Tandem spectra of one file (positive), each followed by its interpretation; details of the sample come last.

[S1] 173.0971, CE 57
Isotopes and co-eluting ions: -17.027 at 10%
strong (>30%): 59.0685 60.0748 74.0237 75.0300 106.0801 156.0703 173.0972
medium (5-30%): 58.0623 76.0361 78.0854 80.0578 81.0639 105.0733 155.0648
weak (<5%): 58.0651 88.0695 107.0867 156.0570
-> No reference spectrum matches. Formula: undetermined. Neutral losses: NH3 to 156.0703. RT 8.6 min.

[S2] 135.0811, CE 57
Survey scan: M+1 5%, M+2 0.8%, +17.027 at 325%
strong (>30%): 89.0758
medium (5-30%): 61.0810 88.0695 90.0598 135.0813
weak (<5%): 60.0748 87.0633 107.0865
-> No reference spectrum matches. Formula: undetermined. Neutral losses: CH2O2 to 89.0758, C2H2O3 to 61.0810. RT 8.6 min.

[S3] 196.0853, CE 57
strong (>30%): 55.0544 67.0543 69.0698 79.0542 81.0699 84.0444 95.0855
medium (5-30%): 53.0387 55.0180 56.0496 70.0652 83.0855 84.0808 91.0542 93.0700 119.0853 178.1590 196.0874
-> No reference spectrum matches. Formula: undetermined. Fragments with one fitting formula: 79.0542 C6H7+, 67.0543 C5H7+, 55.0544 C4H7+. The spectrum may be mixed. RT 8.6 min.

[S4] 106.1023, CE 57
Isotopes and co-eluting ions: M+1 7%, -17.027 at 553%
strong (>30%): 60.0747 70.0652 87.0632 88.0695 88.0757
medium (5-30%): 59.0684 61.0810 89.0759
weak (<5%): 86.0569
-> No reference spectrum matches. Formula: undetermined. RT 8.6 min.

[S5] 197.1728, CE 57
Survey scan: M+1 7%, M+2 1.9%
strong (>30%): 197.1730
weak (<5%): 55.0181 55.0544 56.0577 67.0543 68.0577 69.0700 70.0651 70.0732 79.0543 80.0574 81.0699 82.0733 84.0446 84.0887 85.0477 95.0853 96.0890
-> Ion C12H22NO+, likely [M+H]+ of C12H21NO; structure open. What was isolated is the M+1 isotope of that ion. (p = 0.70). RT 8.5 min.

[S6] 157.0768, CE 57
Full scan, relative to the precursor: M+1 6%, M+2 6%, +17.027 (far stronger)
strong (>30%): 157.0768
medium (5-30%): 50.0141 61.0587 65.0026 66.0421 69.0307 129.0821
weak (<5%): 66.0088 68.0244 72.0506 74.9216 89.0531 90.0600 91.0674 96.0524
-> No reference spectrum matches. Formula: undetermined. Neutral losses: CO to 129.0821. RT 8.5 min.

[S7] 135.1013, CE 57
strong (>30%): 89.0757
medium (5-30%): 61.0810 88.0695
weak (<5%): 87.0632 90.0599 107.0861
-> Ion C6H15O3+, likely [M+H]+ of C6H14O3; structure open. Much of the strong signal is not assigned to this ion. The spectrum may be mixed. RT 8.6 min.

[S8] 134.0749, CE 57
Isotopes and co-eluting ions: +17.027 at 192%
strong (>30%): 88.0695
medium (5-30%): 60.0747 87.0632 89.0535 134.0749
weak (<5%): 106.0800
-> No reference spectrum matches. Formula: undetermined. Neutral losses: CH2O2 to 88.0695, C2H2O3 to 60.0747. RT 8.6 min.

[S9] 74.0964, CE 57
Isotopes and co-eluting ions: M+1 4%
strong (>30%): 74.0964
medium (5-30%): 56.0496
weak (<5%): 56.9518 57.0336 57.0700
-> Ion formula C4H12N+; adduct and structure open. Possibly formed in the source. RT 8.7 min.

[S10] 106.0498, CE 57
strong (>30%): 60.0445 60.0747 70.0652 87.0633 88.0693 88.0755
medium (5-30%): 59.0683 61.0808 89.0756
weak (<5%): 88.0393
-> Ion C3H8NO3+, likely [M+H]+ of C3H7NO3; structure open. Much of the strong signal is not assigned to this ion. The spectrum may be mixed. RT 8.6 min.

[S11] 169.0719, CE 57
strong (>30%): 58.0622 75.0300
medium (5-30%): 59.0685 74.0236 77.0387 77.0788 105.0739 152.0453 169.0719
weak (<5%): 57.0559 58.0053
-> Best ion formula, uncertain: C6H9N4O2+. (p = 0.89). RT 8.5 min.

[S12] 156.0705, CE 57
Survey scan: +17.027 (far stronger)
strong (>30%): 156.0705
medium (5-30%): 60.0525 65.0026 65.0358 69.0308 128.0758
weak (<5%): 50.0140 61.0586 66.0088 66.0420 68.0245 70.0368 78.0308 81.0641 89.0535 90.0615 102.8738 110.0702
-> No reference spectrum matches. Formula: undetermined. Neutral losses: CO to 128.0758. RT 8.5 min.

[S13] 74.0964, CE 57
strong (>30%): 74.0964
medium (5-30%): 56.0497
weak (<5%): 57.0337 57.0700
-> Best ion formula, uncertain: C4H12N+. Possibly formed in the source. RT 8.6 min.

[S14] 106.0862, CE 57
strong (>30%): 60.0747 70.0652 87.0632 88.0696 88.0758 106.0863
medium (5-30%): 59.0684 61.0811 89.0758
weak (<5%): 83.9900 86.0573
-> Ion formula C4H12NO2+; adduct and structure open. Much of the strong signal is not assigned to this ion. The spectrum may be mixed. RT 8.6 min.

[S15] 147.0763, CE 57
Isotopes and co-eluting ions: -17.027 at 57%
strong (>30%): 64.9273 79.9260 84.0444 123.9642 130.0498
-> Ion C5H11N2O3+, likely [M+H]+ of C5H10N2O3; structure open. Much of the strong signal is not assigned to this ion. RT 8.6 min.

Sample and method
Mass spectrometer: Thermo Q Exactive HF hybrid Orbitrap
Run details: run type: blank
Title: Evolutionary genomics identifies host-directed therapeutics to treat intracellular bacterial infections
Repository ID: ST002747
